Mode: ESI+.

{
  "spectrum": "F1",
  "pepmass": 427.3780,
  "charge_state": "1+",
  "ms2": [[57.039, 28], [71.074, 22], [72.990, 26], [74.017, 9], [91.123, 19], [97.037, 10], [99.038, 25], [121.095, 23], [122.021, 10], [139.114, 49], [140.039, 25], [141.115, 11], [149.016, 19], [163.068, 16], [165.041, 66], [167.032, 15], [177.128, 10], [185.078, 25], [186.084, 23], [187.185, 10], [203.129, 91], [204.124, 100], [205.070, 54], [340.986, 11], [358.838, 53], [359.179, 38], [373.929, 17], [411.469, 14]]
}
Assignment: Composition C26H51O4+; not identified further. This scan alone may not settle the call. Much of the strong signal is not assigned to this ion. RT = 47.9 min

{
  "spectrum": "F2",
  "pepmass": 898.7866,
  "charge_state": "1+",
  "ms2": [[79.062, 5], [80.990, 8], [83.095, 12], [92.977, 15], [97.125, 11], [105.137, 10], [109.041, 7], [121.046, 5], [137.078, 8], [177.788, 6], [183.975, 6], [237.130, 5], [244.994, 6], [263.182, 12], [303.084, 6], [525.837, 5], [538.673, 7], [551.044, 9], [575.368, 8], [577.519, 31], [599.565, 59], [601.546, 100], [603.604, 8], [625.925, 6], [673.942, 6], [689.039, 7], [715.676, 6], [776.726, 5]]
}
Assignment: Ion formula probably C57H104NO6+. RT = 47.9 min

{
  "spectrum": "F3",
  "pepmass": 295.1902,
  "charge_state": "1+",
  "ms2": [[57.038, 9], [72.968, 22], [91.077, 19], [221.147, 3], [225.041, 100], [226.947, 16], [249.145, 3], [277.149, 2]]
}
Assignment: Reads as siloxane background ion. Estimated probability 0.95. RT = 47.9 min

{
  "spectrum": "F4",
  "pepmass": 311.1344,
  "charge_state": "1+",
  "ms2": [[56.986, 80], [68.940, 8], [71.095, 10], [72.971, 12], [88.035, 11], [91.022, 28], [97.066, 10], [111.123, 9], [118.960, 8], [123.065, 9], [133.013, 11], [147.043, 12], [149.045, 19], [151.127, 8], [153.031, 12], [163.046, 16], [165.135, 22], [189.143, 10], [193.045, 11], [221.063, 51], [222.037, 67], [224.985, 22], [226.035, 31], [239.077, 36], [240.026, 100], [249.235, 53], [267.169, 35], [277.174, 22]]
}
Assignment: Reads as siloxane background ion. This scan alone may not settle the call. Estimated probability 0.93. RT = 47.9 min

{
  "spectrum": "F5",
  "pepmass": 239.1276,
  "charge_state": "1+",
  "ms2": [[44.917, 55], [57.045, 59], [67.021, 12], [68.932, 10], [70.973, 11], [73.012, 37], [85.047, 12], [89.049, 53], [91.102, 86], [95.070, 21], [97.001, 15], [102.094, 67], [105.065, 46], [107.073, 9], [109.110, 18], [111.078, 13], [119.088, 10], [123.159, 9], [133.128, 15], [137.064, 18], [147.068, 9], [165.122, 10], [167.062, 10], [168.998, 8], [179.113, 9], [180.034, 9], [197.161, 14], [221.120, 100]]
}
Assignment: Ion formula probably C13H19O4+. Much of the strong signal is not assigned to this ion. RT = 47.9 min

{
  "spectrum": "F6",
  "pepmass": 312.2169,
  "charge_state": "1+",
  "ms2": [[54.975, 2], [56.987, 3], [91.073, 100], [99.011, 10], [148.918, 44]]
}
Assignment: Ion formula probably C17H30NO4+. Much of the strong signal is not assigned to this ion. RT = 47.9 min

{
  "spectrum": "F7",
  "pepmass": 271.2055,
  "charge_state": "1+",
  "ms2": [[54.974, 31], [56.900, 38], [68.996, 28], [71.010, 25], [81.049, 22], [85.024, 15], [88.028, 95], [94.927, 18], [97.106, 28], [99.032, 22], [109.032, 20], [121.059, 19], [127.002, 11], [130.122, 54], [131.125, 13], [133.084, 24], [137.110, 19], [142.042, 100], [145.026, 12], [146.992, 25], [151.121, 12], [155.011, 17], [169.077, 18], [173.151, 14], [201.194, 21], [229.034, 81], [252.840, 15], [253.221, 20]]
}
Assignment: Formula: undetermined. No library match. RT = 47.9 min

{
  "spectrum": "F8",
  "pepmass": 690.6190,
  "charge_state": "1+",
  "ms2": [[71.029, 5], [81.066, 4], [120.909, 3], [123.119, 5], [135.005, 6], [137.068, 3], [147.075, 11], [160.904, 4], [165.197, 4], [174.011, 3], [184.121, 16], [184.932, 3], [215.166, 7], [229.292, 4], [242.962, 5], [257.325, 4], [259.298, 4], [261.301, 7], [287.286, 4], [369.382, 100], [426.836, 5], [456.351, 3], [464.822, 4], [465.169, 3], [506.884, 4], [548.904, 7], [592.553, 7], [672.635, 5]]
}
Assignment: Ion formula probably C47H80NO2+. This scan alone may not settle the call. Much of the strong signal is not assigned to this ion. RT = 47.9 min

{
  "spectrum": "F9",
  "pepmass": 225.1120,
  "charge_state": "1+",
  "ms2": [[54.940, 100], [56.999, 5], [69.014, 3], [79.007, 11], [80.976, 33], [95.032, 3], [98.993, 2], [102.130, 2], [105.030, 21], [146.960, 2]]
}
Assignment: Composition C12H17O4+; not identified further. This scan alone may not settle the call. Much of the strong signal is not assigned to this ion. RT = 47.9 min

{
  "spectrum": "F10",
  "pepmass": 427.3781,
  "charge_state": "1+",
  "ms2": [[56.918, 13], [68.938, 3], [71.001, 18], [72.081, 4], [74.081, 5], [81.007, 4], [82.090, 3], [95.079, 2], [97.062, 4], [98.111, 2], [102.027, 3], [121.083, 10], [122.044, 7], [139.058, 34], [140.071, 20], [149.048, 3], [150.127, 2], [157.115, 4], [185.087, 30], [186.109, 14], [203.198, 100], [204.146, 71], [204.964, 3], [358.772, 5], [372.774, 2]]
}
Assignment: Composition C26H51O4+; not identified further. This scan alone may not settle the call. Much of the strong signal is not assigned to this ion. RT = 47.9 min

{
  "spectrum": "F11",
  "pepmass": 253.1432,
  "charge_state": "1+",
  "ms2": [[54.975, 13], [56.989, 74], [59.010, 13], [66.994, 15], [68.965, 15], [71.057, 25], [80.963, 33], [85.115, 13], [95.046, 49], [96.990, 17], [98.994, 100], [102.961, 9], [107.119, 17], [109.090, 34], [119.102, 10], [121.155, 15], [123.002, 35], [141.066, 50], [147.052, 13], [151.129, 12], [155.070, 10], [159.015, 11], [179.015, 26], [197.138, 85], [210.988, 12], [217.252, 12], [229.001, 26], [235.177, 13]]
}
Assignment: Formula: undetermined. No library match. RT = 47.9 min

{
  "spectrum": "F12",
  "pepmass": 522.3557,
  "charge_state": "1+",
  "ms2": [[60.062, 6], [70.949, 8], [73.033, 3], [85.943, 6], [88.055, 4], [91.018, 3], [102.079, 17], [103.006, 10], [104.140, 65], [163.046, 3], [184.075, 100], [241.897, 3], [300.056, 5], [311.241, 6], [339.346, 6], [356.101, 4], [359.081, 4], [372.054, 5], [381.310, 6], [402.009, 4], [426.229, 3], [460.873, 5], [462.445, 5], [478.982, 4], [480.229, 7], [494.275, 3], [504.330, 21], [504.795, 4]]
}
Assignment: Composition C26H53NO7P+; not identified further. RT = 47.9 min

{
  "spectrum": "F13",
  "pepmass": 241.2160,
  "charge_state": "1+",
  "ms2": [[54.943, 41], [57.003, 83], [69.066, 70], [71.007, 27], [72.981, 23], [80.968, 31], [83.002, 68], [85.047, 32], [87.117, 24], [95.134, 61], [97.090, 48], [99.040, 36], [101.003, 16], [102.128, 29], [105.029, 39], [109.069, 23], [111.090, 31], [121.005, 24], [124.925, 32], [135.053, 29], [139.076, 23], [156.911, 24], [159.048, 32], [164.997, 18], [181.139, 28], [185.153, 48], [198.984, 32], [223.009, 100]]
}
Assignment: Mass differences fit C4H8 to 185.153. Formula: undetermined. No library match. RT = 47.9 min

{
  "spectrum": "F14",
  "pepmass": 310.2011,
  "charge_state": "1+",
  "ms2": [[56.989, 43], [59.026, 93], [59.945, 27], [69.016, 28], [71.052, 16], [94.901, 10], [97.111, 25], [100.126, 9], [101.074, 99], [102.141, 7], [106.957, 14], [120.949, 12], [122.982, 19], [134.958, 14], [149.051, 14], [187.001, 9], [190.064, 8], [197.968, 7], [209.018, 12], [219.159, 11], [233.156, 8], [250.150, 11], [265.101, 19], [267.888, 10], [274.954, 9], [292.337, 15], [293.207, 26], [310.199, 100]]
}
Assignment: Ion formula probably C17H28NO4+. Much of the strong signal is not assigned to this ion. RT = 47.9 min

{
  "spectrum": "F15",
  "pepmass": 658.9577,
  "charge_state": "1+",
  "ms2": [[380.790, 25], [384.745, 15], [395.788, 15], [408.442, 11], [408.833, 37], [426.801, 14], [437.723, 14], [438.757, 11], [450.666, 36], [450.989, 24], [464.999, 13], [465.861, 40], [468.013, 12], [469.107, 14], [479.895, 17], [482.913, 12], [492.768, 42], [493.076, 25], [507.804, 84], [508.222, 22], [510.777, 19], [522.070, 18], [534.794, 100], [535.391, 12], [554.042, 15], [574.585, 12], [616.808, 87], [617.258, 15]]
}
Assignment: Reads as inorganic or metal-containing ion. Estimated probability 0.65. RT = 47.9 min

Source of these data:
Source: Homo sapiens
Instrument: Orbitrap Eclipse
Preparation in this study: NIST SRM 1950 plasma lipid extract, capillary nanoLC, nanoelectrospray, Orbitrap Eclipse; data-dependent MS/MS acquired in Orbitrap or linear ion trap.
Study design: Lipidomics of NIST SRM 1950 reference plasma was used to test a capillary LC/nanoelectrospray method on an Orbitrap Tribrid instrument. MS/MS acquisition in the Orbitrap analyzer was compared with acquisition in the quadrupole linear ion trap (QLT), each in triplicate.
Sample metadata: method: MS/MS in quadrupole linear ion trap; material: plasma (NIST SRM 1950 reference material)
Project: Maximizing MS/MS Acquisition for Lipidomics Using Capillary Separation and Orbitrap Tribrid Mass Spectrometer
